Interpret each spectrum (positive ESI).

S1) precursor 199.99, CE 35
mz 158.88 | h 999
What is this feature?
Reads as inorganic or metal-containing ion. (p = 0.65) The spectrum may be mixed. RT = 39.1 min

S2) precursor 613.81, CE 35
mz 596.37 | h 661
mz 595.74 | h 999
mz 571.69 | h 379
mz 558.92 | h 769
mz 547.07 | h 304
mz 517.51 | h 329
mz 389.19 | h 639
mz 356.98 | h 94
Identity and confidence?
Reads as inorganic or metal-containing ion. (p = 0.65) The spectrum may be mixed. RT = 38.7 min

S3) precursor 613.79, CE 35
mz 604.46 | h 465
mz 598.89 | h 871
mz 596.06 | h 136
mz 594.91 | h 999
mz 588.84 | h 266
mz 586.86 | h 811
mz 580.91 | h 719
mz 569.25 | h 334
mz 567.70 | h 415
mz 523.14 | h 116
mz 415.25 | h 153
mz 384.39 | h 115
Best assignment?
Reads as inorganic or metal-containing ion. (p = 0.65). RT = 39.9 min

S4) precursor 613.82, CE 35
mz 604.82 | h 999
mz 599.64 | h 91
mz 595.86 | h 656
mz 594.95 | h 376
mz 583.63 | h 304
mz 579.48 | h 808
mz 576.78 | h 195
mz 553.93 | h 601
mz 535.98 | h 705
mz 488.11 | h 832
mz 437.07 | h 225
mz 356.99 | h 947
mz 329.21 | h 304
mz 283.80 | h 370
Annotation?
Reads as inorganic or metal-containing ion. (p = 0.65) The spectrum may be mixed. RT = 38.5 min

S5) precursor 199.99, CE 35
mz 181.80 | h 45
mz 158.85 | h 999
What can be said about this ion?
Reads as inorganic or metal-containing ion. (p = 0.65) The spectrum may be mixed. RT = 39.1 min

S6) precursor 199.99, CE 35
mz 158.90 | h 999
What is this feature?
Reads as inorganic or metal-containing ion. (p = 0.65). RT = 37.6 min

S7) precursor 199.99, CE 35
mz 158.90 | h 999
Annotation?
Reads as inorganic or metal-containing ion. (p = 0.65). RT = 38.3 min

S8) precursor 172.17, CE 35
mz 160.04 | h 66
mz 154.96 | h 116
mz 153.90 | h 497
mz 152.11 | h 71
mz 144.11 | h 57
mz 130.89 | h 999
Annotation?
Tentative composition C10H22NO+. The spectrum may be mixed. RT = 37.6 min

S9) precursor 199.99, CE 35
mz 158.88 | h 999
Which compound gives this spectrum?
Reads as inorganic or metal-containing ion. (p = 0.65). RT = 39.5 min

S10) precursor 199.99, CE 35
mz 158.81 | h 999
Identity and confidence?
Reads as inorganic or metal-containing ion. (p = 0.65). RT = 37.6 min

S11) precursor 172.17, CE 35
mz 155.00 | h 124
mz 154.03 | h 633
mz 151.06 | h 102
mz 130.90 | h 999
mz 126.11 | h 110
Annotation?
Tentative composition C10H22NO+. The spectrum may be mixed. RT = 38.0 min

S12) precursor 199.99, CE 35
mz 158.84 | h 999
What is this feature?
Reads as inorganic or metal-containing ion. (p = 0.65). RT = 37.2 min

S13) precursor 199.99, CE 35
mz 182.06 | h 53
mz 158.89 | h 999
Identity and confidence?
Reads as inorganic or metal-containing ion. (p = 0.65). RT = 38.7 min

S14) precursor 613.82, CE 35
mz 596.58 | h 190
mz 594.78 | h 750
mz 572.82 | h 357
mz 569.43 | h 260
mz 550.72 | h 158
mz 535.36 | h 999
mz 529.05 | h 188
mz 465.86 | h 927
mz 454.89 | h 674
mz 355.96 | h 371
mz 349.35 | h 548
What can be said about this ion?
Reads as inorganic or metal-containing ion. (p = 0.65) The spectrum may be mixed. RT = 37.1 min

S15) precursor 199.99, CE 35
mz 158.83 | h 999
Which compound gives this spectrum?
Reads as inorganic or metal-containing ion. (p = 0.65). RT = 39.6 min

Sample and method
Acquired on: LTQ-FT (Thermo Fisher Scientific)
Run details: a blank or control run
Study: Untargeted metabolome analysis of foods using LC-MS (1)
